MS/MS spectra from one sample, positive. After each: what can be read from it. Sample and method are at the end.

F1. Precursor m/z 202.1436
56.965	7.5%,
62.060	3.0%,
70.065	3.1%,
72.081	2.4%,
84.081	3.4%,
84.960	25.9%,
86.096	10.0% C5H12N+,
95.049	4.3% C6H7O+,
102.091	7.4% C5H12NO+,
102.970	5.9%,
110.096	4.2% C7H12N+ (C3H8O3 lost),
114.091	2.7%,
128.107	3.9%,
130.008	3.8%,
133.008	3.5%,
148.019	4.9%,
156.138	18.3% C9H18NO+ (CH2O2 lost),
156.175	23.2%,
157.017	6.5%,
160.076	3.2%,
161.002	12.8%,
162.007	3.5%,
162.956	3.8%,
163.954	3.0%,
165.007	2.8%,
174.985	2.5%,
175.028	6.3%,
176.981	2.4%,
178.977	6.5%,
179.011	4.8%,
184.133	100.0% C10H18NO2+ (H2O lost),
184.969	17.3%,
185.137	4.6%,
192.054	2.3%,
193.946	8.7%,
202.144	19.8% precursor
Best ion formula, uncertain: C10H20NO3+. tR 1.2 min.

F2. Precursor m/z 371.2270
73.029	4.9% C3H5O2+,
81.070	5.1% C6H9+,
83.086	2.1%,
87.044	3.8%,
89.060	100.0% C4H9O2+ (*CCOCCO),
95.086	4.3% C7H11+,
109.101	5.0% C8H13+,
133.086	58.1% C6H13O3+ (*CCOCCOCCO),
135.117	4.0%,
149.133	4.2% C11H17+,
177.112	11.2% C8H17O4+ (*CCOCCOCCOCCO),
292.906	3.8%,
327.201	3.5%,
330.921	6.5%,
348.932	4.1%,
350.872	2.1%,
352.872	4.4%
Likely Octaethylene glycol, OCCOCCOCCOCCOCCOCCOCCOCCO (C16H34O9, [M+H]+). tR 1.2 min.
Chance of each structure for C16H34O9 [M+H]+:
- Octaethylene glycol, OCCOCCOCCOCCOCCOCCOCCOCCO: 89%
- other: 11%

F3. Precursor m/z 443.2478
57.065	5.0%,
73.029	100.0% C3H5O2+,
89.060	78.8% C4H9O2+,
95.085	5.6% C7H11+,
133.086	48.9% C6H13O3+,
177.112	6.8% C8H17O4+,
203.179	7.8% C15H23+,
345.050	7.4%,
414.845	7.8%
Likely formula C19H38O11 ([M+H]+, ion C19H39O11+). tR 1.2 min.
Chance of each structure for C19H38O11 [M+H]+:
- O=COCCOCCOCCOCCOCCOCCOCCOCCOCCO (in silico): 17%
- O=C(O)CCOCCOCCOCCOCCOCCOCCOCCOCCO: 5%
- other: 78%

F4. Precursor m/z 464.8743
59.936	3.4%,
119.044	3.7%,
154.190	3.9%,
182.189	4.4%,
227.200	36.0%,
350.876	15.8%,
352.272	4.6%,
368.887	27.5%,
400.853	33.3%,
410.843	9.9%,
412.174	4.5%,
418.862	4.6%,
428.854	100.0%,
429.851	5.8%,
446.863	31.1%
Reads as inorganic or metal-containing ion. tR 1.2 min.

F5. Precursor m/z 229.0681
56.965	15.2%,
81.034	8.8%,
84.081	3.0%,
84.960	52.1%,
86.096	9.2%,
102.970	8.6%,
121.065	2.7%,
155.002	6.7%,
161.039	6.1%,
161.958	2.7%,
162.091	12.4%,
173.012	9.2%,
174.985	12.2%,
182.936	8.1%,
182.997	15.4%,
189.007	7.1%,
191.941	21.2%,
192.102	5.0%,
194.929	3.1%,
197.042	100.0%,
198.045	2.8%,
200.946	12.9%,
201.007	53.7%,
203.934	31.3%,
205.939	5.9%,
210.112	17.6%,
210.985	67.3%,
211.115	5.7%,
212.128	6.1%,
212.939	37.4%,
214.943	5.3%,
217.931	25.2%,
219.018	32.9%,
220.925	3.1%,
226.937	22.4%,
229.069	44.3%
Likely formula C8H14O6 ([M+Na]+, ion C8H14NaO6+). Some main peaks are unassigned, so the spectrum may be mixed. tR 1.2 min.

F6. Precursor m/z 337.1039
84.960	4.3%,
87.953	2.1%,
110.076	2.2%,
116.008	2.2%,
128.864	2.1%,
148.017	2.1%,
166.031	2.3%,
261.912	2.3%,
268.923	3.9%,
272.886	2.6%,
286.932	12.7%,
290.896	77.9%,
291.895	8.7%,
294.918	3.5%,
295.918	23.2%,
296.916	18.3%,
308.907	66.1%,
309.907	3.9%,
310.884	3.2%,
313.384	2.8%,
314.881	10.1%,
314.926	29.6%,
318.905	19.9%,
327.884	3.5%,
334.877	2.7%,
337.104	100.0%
Best ion formula, uncertain: C18H18NaO5+. Another ion of the same compound would help confirm this. Some main peaks are unassigned, so the spectrum may be mixed. tR 1.2 min.

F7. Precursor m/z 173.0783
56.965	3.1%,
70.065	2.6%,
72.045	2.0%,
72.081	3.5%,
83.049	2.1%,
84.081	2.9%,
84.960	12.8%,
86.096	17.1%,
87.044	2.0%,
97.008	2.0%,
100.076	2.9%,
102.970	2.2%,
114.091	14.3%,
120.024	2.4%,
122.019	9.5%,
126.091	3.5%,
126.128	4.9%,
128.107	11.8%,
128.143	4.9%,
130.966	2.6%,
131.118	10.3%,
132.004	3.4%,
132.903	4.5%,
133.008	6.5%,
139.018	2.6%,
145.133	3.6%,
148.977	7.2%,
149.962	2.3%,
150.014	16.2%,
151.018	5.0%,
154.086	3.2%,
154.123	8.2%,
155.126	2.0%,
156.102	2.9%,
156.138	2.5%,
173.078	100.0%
Small ions: 100.076 C5H10NO+, 70.065 C4H8N+. Commonly read as 70.065 (proline immonium), though other structures fit. No formula scored well. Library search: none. tR 1.2 min.

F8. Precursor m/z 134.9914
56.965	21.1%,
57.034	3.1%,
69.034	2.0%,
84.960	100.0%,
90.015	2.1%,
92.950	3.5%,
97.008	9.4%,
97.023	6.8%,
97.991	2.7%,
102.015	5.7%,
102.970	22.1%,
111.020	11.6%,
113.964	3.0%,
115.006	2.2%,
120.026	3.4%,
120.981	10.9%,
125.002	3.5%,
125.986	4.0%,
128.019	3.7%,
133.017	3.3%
Reads as inorganic or metal-containing ion. A better scan would help confirm this. tR 1.2 min.

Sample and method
Mass spectrometer: Q Exactive
Study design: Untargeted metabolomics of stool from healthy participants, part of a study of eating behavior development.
Run type: blank
Method: C18 RP-UHPLC, Q Exactive, positive mode
Study: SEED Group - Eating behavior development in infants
Keywords: Metabolomics
